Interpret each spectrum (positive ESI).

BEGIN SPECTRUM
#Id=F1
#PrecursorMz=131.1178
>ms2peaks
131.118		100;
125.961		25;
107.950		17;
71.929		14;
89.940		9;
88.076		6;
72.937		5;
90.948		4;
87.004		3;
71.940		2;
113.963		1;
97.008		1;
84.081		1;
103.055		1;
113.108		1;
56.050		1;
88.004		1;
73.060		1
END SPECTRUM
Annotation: The ion is C6H15N2O+. Observed at 7.7 min.

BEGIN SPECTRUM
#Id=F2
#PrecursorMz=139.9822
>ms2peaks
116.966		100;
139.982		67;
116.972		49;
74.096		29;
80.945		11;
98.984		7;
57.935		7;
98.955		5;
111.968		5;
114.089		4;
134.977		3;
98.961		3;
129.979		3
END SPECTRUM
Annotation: Likely inorganic or metal-containing ion. Observed at 7.7 min.

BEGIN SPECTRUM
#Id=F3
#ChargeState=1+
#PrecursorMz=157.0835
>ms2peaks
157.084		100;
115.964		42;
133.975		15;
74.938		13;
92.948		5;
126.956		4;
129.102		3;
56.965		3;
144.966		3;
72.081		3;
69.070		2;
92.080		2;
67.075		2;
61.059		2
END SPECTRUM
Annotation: Unknown. Observed at 7.7 min.

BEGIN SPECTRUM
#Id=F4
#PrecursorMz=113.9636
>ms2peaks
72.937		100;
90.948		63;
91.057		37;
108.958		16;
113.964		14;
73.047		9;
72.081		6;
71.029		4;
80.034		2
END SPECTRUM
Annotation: Likely iron adduct ion: FeC2H4NO+. Observed at 7.7 min.

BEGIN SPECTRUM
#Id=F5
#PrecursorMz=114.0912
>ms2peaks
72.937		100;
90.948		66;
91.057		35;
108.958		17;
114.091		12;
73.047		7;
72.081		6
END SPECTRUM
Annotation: The ion is C6H12NO+. This ion alone may not settle the call. Some main peaks are unassigned, so the spectrum may be mixed. Observed at 7.8 min.

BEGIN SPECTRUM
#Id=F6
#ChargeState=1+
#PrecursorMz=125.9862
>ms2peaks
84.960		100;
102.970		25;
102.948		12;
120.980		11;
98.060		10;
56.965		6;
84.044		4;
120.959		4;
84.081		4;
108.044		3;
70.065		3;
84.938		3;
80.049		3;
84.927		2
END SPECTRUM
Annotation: Likely calcium adduct ion: CaC3H4NO2+. Observed at 7.8 min.

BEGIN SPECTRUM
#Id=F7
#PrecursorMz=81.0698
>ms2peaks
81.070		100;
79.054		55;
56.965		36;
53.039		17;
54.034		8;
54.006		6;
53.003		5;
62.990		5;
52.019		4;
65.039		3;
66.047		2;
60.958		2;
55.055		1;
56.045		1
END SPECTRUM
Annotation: Tentative composition C6H9+. This spectrum alone may not be enough to confirm it. Observed at 7.7 min.

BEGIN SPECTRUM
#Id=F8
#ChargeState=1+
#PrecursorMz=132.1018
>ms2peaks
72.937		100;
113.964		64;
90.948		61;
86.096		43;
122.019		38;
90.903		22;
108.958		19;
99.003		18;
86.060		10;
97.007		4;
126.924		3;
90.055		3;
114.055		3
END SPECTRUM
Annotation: The ion is C6H14NO2+. Some main peaks are unassigned, so the spectrum may be mixed. Observed at 7.8 min.

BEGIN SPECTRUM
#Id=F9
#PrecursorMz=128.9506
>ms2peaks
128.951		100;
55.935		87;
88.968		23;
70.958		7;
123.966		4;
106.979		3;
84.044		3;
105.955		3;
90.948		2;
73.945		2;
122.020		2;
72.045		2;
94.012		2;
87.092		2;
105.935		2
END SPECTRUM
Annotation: Likely inorganic or metal-containing ion. Observed at 7.7 min.

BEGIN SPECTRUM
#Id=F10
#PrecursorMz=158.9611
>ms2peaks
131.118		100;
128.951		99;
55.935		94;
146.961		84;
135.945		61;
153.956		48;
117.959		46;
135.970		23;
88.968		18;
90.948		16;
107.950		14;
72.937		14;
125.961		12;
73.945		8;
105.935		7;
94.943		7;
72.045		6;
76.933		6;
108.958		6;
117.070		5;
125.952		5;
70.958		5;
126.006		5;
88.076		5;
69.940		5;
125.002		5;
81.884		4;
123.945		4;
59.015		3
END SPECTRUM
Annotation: Likely inorganic or metal-containing ion. Observed at 7.8 min.

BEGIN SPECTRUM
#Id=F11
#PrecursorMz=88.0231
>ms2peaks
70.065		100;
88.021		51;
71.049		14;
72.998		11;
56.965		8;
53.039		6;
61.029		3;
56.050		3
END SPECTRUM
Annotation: Unknown. Observed at 7.7 min.

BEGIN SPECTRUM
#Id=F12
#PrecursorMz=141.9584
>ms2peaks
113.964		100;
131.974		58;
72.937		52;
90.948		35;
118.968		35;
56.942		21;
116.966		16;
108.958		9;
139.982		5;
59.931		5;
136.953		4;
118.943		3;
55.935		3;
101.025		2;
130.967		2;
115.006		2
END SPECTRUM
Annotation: Likely inorganic or metal-containing ion. Observed at 7.8 min.

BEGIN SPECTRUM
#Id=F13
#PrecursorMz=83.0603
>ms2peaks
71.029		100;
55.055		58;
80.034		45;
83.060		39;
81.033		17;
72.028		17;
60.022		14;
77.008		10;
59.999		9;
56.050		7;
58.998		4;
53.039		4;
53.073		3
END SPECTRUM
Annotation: Likely formula C4H6N2 ([M+H]+, ion C4H7N2+). Some main peaks are unassigned, so the spectrum may be mixed. Observed at 7.7 min.

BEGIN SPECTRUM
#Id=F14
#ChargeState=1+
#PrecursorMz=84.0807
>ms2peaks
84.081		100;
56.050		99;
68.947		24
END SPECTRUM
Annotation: Likely formula C5H9N ([M+H]+, ion C5H10N+). Observed at 7.8 min.
Assigned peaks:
  56.050 C3H6N+ (loss of C2H4)
  84.081 C5H10N+ precursor
Chance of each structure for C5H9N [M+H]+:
  Pentanenitrile, CCCCC#N, p=0.13
  2-Methylbutyronitrile, CCC(C)C#N, p=0.05
  something else, p=0.82

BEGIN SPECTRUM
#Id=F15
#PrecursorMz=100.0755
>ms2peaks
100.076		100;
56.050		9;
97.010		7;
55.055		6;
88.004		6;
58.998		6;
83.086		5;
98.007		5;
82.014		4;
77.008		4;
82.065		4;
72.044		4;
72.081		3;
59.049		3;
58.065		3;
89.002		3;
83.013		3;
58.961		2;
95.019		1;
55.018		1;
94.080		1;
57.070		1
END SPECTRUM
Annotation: The ion is C5H10NO+. Observed at 7.8 min.

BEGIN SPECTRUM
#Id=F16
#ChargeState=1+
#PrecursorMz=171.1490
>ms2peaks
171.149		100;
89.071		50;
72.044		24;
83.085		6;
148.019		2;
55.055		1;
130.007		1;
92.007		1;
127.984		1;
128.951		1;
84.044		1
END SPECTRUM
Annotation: Likely formula C9H18N2O ([M+H]+, ion C9H19N2O+). Observed at 7.7 min.
Assigned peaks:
  72.044 C3H6NO+ (loss of C6H13N)
  83.085 C6H11+ (loss of C3H8N2O)
  89.071 C3H9N2O+ (loss of C6H10)
  171.149 C9H19N2O+ precursor
Chance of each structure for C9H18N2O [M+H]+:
  3-Cyclohexyl-1,1-dimethylurea, CN(C)C(=O)NC1CCCCC1, p=0.28
  something else, p=0.72

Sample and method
Organism or sample type: Homo sapiens
Preparation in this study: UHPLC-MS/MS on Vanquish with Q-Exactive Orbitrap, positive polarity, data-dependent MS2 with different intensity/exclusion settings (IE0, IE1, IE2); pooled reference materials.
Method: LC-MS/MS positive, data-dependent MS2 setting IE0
Material: serum
Project: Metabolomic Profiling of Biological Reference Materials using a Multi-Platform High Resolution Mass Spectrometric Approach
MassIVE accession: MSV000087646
